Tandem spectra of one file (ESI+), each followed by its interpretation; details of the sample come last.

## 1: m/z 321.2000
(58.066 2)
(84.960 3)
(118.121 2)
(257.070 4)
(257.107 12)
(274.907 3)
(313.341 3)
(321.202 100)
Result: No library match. Formula: undetermined. Losses from the precursor: C8H13NO5 to 118.121. Fragments with one fitting formula: 58.066 C3H8N+. Retention time: 4.3 min.

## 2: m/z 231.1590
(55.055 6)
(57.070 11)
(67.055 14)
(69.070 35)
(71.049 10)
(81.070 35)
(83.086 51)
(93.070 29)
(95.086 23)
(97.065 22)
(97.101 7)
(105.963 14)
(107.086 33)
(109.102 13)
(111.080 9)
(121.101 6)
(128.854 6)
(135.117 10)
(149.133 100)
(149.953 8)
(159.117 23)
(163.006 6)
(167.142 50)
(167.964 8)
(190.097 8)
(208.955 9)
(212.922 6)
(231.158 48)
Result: [M+H]+ of C12H22O4; probably Dodecanedioic acid, O=C(O)CCCCCCCCCCC(=O)O or a near isomer. Class: Fatty Acyls. Retention time: 4.5 min.
Chance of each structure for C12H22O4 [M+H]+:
- Dodecanedioic acid, O=C(O)CCCCCCCCCCC(=O)O, p=0.79
- not listed, p=0.21
Assigned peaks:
- 231.158 precursor
- 167.142 C11H19O+
- 159.117 C12H15+
- 149.133 C11H17+
- 135.117 C10H15+
- 121.101 C9H13+
- 111.080 C7H11O+
- 109.102 C8H13+
- 107.086 C8H11+
- 97.101 C7H13+
- 97.065 C6H9O+
- 95.086 C7H11+
- 93.070 C7H9+
- 83.086 C6H11+
- 81.070 C6H9+
- 71.049 C4H7O+
- 69.070 C5H9+
- 67.055 C5H7+
- 57.070 C4H9+
- 55.055 C4H7+

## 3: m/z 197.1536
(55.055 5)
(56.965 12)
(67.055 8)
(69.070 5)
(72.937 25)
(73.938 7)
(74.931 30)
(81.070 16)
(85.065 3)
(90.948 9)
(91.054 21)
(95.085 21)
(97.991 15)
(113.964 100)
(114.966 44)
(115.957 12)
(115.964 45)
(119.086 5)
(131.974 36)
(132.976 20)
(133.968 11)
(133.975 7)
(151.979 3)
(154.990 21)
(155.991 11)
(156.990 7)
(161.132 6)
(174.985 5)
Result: Ion formula probably C12H21O2+. Much of the strong signal is not assigned to this ion. Retention time: 4.3 min.

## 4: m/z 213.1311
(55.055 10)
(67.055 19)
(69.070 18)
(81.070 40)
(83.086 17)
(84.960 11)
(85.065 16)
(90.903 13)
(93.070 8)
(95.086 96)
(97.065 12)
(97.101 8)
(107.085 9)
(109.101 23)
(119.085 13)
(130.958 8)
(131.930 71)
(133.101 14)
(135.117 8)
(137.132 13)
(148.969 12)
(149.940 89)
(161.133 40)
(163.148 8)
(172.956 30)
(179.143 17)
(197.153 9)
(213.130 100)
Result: Ion formula probably C12H21OS+. Another ion of the same compound would help confirm this. Retention time: 4.2 min.
Assigned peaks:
- 213.130 precursor
- 179.143 C12H19O+
- 163.148 C12H19+
- 161.133 C12H17+
- 137.132 C10H17+
- 135.117 C10H15+
- 133.101 C10H13+
- 119.085 C9H11+
- 109.101 C8H13+
- 107.085 C8H11+
- 97.101 C7H13+
- 97.065 C6H9O+
- 95.086 C7H11+
- 93.070 C7H9+
- 85.065 C5H9O+
- 83.086 C6H11+
- 81.070 C6H9+
- 69.070 C5H9+
- 67.055 C5H7+
- 55.055 C4H7+

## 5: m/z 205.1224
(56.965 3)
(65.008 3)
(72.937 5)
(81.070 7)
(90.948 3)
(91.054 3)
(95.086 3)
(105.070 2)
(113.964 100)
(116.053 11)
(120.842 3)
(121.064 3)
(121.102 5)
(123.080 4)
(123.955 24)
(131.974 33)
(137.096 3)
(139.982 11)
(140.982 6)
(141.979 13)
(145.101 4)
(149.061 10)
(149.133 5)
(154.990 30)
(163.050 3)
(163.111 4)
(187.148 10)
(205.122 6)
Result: Composition C13H17O2+; not identified further. Possibly formed in the source. Much of the strong signal is not assigned to this ion. Retention time: 4.6 min.

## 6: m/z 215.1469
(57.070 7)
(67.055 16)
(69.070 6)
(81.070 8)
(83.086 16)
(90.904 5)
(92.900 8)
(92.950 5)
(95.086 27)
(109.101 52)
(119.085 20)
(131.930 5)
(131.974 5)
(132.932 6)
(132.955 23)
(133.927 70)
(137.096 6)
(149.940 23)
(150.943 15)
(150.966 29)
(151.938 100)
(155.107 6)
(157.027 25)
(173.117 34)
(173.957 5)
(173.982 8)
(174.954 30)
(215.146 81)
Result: Composition C12H23OS+; not identified further. A better scan would help confirm this. Much of the strong signal is not assigned to this ion. Retention time: 4.4 min.

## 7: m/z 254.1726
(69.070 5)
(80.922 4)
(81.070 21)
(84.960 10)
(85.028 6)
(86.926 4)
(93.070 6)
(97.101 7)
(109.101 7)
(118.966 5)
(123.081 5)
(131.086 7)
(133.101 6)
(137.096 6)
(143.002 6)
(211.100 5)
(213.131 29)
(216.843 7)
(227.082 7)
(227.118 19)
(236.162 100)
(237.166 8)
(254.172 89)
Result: Ion formula probably C12H25NNaO3+. A better scan would help confirm this. Retention time: 4.3 min.
Assigned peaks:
- 254.172 precursor
- 236.162 C12H23NNaO2+
- 137.096 C9H13O+
- 133.101 C10H13+
- 131.086 C10H11+
- 123.081 C8H11O+
- 109.101 C8H13+
- 97.101 C7H13+
- 93.070 C7H9+
- 85.028 C4H5O2+
- 81.070 C6H9+
- 69.070 C5H9+

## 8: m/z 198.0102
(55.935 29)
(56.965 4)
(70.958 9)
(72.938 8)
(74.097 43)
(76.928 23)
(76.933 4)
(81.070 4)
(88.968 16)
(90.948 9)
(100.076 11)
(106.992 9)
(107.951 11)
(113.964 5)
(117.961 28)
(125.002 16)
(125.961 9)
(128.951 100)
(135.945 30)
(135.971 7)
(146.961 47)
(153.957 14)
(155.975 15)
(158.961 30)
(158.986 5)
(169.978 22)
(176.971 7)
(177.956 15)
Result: Reads as inorganic or metal-containing ion. Retention time: 4.4 min.

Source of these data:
Species: Mus musculus
Acquired on: Q Exactive
Extract: methanol-water (4:1)
Strain: C57BL/6N
Health: healthy
Treatment: control (no sleep deprivation)
Material: serum
Method: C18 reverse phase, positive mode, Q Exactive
Dataset: ONR Primary - plasma
